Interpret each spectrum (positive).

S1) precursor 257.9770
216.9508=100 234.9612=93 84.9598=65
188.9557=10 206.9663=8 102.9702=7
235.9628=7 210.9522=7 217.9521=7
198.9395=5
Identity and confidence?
Likely inorganic or metal-containing ion. Retention time: 0.2 min.

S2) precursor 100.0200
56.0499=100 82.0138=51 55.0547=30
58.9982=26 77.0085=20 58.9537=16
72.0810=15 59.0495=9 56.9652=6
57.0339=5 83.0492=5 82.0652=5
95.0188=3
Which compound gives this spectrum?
No formula scored well. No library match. Retention time: 0.3 min.

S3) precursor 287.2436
100.0757=100 [C5H10NO+ from *CCCNC(C)=O] 171.1493=85 [C9H19N2O+ from *CCCCNCCCNC(C)=O] 287.2440=19 [C14H31N4O2+ precursor]
258.9631=10 232.9285=7 84.9599=5
229.0047=5 269.2331=5 [C14H29N4O+ loss of H2O] 240.9524=4
250.9384=4 72.0812=4 [C4H10N+] 172.1532=4
84.0810=4 175.1190=4 262.1308=3
70.0654=3 188.9552=3
What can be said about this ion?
[M+H]+ of C14H30N4O2, probably N1,N12-Diacetylspermine, CC(=O)NCCCNCCCCNCCCNC(C)=O. Retention time: 0.3 min.
Candidates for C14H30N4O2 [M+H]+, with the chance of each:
71% N1,N12-Diacetylspermine, CC(=O)NCCCNCCCCNCCCNC(C)=O
29% not listed

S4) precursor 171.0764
171.0764=100 [C7H11N2O3+ precursor] 100.0757=72 [C5H10NO+ loss of C2HNO2] 125.0710=38 [C6H9N2O+ loss of CH2O2]
96.0682=23 130.0167=17 88.9527=10
110.0714=7 56.9653=7 129.0202=7
148.0272=7 109.0761=6 [C6H9N2+ loss of CH2O3] 84.0446=5 [C4H6NO+ loss of C3H5NO2]
84.9598=5 130.0498=5 [C5H8NO3+ loss of C2H3N] 72.0447=4 [C3H6NO+ loss of C4H5NO2]
102.0221=4 120.0323=3 154.0350=3
154.0864=3 147.0323=3 89.0711=3 [C3H9N2O+ loss of C4H2O2]
149.0123=3 97.0766=3 112.0756=3
72.0810=3 146.9967=3 153.0647=2
98.9754=2
Annotation?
C7H11N2O3+; most likely C7H10N2O3 as [M+H]+. No structure assigned. Retention time: 0.3 min.
Candidates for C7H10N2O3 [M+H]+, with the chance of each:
41% 1-methyl-5-imidazolelactic acid, Cn1cncc1CC(O)C(=O)O
59% not listed

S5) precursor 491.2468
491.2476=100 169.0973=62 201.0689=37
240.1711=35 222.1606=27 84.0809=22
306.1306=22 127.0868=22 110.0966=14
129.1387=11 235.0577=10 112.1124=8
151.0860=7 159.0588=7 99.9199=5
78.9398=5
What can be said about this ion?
By mass alone: 169.0973 C8H13N2O2+, 129.1387 C7H17N2+, 127.0868 C6H11N2O+, 112.1124 C7H14N+, 110.0966 C7H12N+, 84.0809 C5H10N+. Often a marker: 84.0809 (lysine or pipecolate immonium); isomers are possible. Formula candidates: C28H35N4O2S+ (88% of fragment height). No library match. Retention time: 0.3 min.

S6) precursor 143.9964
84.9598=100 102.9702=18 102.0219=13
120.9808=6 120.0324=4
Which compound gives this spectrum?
Likely inorganic or metal-containing ion. Retention time: 0.2 min.

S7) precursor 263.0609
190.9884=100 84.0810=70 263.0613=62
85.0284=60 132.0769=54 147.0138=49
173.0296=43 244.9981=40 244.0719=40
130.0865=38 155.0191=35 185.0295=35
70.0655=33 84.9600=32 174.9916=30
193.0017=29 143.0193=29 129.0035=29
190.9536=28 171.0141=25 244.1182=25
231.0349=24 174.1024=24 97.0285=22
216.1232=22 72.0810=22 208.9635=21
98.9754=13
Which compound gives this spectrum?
Precursor loses CH4O to 231.0349. By mass alone: 70.0655 C4H8N+. Often a marker: 70.0655 (proline immonium); isomers are possible. No formula scored well. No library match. Retention time: 0.3 min.

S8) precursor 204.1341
204.1348=100 [C8H18N3O3+ precursor] 158.1289=40 [C7H16N3O+ loss of CH2O2] 187.0089=35
134.0812=24 [C5H12NO3+ loss of C3H6N2] 126.0551=15 [C6H8NO2+ loss of C2H10N2O] 71.0495=14 [C4H7O+]
154.0349=14 71.0607=12 [C3H7N2+] 84.0445=11 [C4H6NO+]
144.0655=8 [C6H10NO3+ loss of C2H8N2] 84.0809=8 [C5H10N+] 105.0032=8
57.0452=7 [C2H5N2+] 138.0549=7 159.0138=6
117.0546=4 [C5H9O3+ loss of C3H9N3] 70.0654=4 [C4H8N+] 131.0190=4
88.0758=4 [C4H10NO+] 186.0636=4 85.0286=3 [C4H5O2+]
60.0449=3 [C2H6NO+] 177.0244=3 130.0862=3 [C6H12NO2+ loss of C2H6N2O]
98.0601=3 [C5H8NO+] 86.9927=3 100.0758=3 [C5H10NO+]
95.0606=3 [C5H7N2+]
What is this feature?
C8H18N3O3+; most likely C8H17N3O3 as [M+H]+. No structure assigned. Retention time: 0.3 min.
Candidates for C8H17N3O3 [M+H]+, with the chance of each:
15% CN=C(NC)NCCCC(O)C(=O)O (in silico)
85% not listed

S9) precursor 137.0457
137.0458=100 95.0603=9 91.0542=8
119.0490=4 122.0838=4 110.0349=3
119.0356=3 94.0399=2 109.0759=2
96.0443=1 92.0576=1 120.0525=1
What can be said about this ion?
Composition C5H5N4O+; not identified further. Retention time: 0.4 min.

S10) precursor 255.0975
123.0553=100 [C6H7N2O+] 84.0809=39 [C5H10N+] 84.9598=39
210.1238=25 218.9843=25 208.9547=23
232.9280=22 195.1121=22 232.9995=19
110.0714=17 124.0396=17 [C6H6NO2+] 255.0972=15 [C11H15N2O5+ precursor]
126.0553=14 [C6H8NO2+] 245.0380=14 70.0655=12 [C4H8N+]
227.0089=12 85.0286=11 [C4H5O2+] 167.0816=11 [C8H11N2O2+ loss of C3H4O3]
130.0864=10 [C6H12NO2+] 151.0309=10 204.9331=10
250.9379=10 72.0812=9 [C4H10N+] 209.1272=8
141.0660=6 [C6H9N2O2+] 56.9654=6 109.0765=5 [C6H9N2+]
73.0286=5 [C3H5O2+]
Best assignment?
Best ion formula, uncertain: C11H15N2O5+. Retention time: 0.3 min.

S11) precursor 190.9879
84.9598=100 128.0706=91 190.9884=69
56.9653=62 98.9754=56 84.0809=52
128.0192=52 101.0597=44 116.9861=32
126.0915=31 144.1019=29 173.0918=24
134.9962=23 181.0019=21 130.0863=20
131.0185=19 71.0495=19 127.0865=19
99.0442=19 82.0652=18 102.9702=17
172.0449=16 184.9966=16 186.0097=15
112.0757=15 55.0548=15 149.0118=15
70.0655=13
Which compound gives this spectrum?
Best ion formula, uncertain: C6H4N2NaO2S+. May be an in-source fragment. Some main peaks are unassigned, so the spectrum may be mixed. Retention time: 0.3 min.

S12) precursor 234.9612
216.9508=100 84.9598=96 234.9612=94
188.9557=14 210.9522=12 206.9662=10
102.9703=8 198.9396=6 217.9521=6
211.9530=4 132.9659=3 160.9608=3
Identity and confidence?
Likely inorganic or metal-containing ion. Retention time: 0.2 min.

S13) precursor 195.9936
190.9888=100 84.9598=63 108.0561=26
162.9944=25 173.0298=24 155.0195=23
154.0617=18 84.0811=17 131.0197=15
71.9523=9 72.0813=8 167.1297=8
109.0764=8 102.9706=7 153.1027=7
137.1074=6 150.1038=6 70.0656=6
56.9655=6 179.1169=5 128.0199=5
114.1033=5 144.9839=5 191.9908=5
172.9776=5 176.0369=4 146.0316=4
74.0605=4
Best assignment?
No formula scored well. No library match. Retention time: 0.2 min.

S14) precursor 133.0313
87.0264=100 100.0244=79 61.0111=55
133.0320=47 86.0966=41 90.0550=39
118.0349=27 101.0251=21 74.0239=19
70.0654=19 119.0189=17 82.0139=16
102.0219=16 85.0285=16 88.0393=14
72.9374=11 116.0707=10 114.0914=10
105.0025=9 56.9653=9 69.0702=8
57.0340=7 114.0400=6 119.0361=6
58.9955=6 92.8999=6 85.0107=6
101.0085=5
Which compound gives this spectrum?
Precursor loses CH2O2 to 87.0264, CH4S to 85.0285. By mass alone: 85.0285 C4H5O2+, 69.0702 C5H9+, 57.0340 C3H5O+. No formula scored well. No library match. Retention time: 0.3 min.

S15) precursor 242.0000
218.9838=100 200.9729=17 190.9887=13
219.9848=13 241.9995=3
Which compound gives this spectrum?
Likely inorganic or metal-containing ion. Retention time: 0.2 min.

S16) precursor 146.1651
72.0810=100 [C4H10N+ from *CCCCN] 112.1120=27 128.0191=24
87.0441=21 84.0808=17 129.1385=14 [C7H17N2+ loss of NH3]
60.0812=12 [C3H10N+ loss of C4H10N2] 100.0243=11 146.1650=11 [C7H20N3+ precursor]
75.0919=7 [C3H11N2+ loss of C4H9N] 118.0348=6 58.0656=6 [C3H8N+ loss of C4H12N2]
110.0086=6 105.0032=5 130.0862=5
86.9927=4 82.0139=4
Identity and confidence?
[M+H]+ of C7H19N3, probably spermidine, NCCCCNCCCN. Retention time: 0.3 min.
Candidates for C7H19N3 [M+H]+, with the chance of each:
90% spermidine, NCCCCNCCCN
10% not listed

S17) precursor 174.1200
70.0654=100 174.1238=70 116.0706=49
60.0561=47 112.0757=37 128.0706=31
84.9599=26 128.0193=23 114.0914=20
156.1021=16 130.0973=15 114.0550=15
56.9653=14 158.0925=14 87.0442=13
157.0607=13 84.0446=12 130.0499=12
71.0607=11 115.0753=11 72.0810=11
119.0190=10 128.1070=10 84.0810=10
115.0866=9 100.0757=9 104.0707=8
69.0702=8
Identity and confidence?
No formula scored well. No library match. Retention time: 0.3 min.

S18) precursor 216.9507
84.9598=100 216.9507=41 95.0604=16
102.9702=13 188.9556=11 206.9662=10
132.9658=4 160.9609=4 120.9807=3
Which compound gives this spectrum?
Likely inorganic or metal-containing ion. Retention time: 0.3 min.

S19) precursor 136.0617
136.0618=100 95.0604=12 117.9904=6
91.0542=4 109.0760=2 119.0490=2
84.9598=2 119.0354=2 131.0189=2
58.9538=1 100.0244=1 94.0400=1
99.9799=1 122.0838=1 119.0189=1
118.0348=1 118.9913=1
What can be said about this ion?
Composition C5H6N5+; not identified further. Retention time: 0.3 min.

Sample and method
Organism or sample type: Rattus norvegicus
Mass spectrometer: Q Exactive
Preparation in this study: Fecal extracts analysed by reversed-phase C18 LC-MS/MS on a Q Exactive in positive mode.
Treatment: control diet
Setting: chronic disruption of rhythms
Material: feces
Study: ONR Primary - Rat - fecal
